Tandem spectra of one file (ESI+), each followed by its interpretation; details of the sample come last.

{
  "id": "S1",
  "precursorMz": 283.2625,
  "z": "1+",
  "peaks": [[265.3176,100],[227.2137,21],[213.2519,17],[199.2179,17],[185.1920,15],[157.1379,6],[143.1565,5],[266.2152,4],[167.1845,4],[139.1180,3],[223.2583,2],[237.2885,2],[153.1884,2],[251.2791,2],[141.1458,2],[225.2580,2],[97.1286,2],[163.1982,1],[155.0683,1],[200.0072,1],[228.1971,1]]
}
Ion formula C18H35O2+; adduct and structure open. A better scan would help confirm this. Much of the strong signal is not assigned to this ion. It comes off at 24.3 min.

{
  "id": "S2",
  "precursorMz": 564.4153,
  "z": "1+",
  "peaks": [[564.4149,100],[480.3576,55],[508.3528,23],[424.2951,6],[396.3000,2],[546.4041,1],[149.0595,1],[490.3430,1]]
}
Tentative composition C35H54N3O3+. Estimated probability 0.52. It comes off at 24.4 min.
Assigned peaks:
  m/z 424.2951 C26H38N3O2+
  m/z 480.3576 C30H46N3O2+
  m/z 508.3528 C31H46N3O3+
  m/z 564.4149 C35H54N3O3+ precursor

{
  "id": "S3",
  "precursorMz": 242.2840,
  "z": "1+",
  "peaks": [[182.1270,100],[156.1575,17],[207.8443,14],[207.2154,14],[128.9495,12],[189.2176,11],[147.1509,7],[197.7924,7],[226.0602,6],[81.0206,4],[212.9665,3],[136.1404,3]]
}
Ion formula C16H36N+; adduct and structure open. Much of the strong signal is not assigned to this ion. It comes off at 24.4 min.

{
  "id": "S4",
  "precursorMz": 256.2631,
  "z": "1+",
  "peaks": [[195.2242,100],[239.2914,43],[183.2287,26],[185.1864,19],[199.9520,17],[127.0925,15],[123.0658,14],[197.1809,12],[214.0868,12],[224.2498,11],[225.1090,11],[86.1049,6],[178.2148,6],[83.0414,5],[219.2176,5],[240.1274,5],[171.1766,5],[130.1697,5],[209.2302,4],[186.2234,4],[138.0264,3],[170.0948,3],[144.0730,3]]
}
Tentative composition C16H34NO+. A better scan would help confirm this. Much of the strong signal is not assigned to this ion. It comes off at 24.5 min.

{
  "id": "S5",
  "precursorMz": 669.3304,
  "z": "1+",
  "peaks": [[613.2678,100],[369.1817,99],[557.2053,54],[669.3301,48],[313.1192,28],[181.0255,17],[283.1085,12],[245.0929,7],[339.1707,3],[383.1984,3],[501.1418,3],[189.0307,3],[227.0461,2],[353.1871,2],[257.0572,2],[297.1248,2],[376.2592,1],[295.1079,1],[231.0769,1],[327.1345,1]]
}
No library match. Ranked ion formulas (unconfirmed): C41H46N2NaO5+ (100% of fragment height). Losses from the precursor: C4H8 to 613.2678. It comes off at 24.5 min.

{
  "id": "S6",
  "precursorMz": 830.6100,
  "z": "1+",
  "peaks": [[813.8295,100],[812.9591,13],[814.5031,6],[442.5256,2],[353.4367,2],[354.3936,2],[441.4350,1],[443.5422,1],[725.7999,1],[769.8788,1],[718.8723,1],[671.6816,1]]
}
Tentative composition C42H86NO14+. The selected precursor is its M+2 isotope peak. It comes off at 24.5 min.

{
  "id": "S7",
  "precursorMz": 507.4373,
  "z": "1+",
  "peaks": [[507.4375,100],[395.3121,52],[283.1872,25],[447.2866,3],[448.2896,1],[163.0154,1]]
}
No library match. Ranked ion formulas (unconfirmed): C30H60NaO4+ (83% of fragment height). It comes off at 24.5 min.

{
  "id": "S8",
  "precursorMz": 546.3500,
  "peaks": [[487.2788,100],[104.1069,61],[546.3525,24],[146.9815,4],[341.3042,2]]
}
Probably LPC 18:0, C26H54NO7P, as [M+Na]+. Estimated probability 0.70. It comes off at 24.6 min.
Assigned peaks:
  m/z 104.1069 C5H14NO+
  m/z 487.2788 C23H45NaO7P+
  m/z 546.3525 C26H54NNaO7P+ precursor

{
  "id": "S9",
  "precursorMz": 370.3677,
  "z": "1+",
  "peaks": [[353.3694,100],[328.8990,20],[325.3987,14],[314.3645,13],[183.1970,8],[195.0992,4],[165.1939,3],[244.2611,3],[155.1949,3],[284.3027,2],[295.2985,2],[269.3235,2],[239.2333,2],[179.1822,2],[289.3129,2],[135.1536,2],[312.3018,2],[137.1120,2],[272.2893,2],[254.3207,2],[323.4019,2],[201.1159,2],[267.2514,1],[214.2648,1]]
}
Tentative composition C23H48NO2+. A better scan would help confirm this. Much of the strong signal is not assigned to this ion. It comes off at 24.7 min.

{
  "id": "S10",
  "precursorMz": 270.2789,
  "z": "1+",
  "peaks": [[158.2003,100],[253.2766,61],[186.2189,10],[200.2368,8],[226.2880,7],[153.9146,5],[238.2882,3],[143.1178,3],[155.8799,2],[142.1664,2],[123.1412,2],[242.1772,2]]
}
Tentative composition C17H36NO+. Much of the strong signal is not assigned to this ion. It comes off at 24.7 min.

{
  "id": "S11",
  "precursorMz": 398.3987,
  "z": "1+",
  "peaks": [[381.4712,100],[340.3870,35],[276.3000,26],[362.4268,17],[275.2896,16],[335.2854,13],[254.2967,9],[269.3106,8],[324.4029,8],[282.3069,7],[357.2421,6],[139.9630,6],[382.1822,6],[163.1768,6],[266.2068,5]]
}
Tentative composition C25H52NO2+. A better scan would help confirm this. Much of the strong signal is not assigned to this ion. It comes off at 24.7 min.

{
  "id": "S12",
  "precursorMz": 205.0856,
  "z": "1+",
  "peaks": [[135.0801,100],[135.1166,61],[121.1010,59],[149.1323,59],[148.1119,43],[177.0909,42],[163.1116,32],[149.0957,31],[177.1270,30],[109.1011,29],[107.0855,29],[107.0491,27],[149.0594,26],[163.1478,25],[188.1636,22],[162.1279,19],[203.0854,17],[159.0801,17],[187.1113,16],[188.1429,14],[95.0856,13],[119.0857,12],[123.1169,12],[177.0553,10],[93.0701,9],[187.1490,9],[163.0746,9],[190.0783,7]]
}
Ion formula C12H13O3+; adduct and structure open. It comes off at 24.7 min.

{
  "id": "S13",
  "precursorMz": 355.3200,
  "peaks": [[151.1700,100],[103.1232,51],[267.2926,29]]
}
Tentative composition C22H43O3+. A better scan would help confirm this. Much of the strong signal is not assigned to this ion. It comes off at 24.8 min.

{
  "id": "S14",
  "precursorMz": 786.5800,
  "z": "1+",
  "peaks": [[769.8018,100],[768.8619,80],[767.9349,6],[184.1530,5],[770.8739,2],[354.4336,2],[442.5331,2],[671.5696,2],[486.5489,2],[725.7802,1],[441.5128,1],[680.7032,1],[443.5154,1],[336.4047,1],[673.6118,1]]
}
Tentative composition C40H82NO13+. The selected precursor is its M+2 isotope peak. It comes off at 24.8 min.

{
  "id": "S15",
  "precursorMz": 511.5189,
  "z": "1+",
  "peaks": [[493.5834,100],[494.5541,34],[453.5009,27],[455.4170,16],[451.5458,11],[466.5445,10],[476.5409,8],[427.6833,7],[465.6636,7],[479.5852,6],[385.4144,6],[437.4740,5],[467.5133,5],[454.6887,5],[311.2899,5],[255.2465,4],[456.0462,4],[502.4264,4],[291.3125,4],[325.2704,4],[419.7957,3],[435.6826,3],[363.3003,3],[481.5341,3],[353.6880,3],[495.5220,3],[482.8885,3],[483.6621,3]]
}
Tentative composition C32H67N2O2+. A better scan would help confirm this. Much of the strong signal is not assigned to this ion. It comes off at 24.8 min.

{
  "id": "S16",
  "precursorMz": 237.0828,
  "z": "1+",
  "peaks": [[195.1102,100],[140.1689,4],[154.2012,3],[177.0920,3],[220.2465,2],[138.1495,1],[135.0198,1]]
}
Likely calcium adduct ion: CaC8H21O3S+. A better scan would help confirm this. Estimated probability 0.91. It comes off at 24.8 min.

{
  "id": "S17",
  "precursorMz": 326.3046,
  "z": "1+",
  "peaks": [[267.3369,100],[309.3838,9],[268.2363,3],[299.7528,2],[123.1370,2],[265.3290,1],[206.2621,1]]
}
Ion formula C20H40NO2+; adduct and structure open. Much of the strong signal is not assigned to this ion. It comes off at 24.9 min.

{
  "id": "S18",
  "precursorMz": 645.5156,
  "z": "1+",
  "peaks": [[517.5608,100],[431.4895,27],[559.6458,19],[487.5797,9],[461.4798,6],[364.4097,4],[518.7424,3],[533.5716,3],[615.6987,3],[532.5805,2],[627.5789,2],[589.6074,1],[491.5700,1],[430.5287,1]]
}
Reads as inorganic or metal-containing ion. Estimated probability 0.80. It comes off at 24.9 min.

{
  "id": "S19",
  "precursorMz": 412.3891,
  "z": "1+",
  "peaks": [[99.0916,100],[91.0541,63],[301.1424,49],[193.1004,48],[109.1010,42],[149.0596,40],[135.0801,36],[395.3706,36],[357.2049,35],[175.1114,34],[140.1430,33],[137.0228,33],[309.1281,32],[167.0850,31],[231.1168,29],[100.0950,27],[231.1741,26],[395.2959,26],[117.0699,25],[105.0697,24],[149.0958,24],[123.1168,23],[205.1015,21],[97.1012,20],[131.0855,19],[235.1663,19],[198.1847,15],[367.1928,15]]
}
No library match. No formula scored well. Low-mass fragments fit 140.1430 C9H18N+, 131.0855 C10H11+, 123.1168 C9H15+, 117.0699 C9H9+, 109.1010 C8H13+, 105.0697 C8H9+, 99.0916 C5H11N2+, 97.1012 C7H13+, 91.0541 C7H7+. Possible markers: 91.0541 (benzyl or tropylium). It comes off at 25.0 min.

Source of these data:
Species: Homo sapiens
Acquired on: LTQ Orbitrap Velos
Preparation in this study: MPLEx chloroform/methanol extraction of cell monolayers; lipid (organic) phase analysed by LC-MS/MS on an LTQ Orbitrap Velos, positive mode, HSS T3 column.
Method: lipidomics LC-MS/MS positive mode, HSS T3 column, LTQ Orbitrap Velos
Time: 48 h
Treatment: icMERS-CoV infection
Material: primary human airway epithelial cells
Data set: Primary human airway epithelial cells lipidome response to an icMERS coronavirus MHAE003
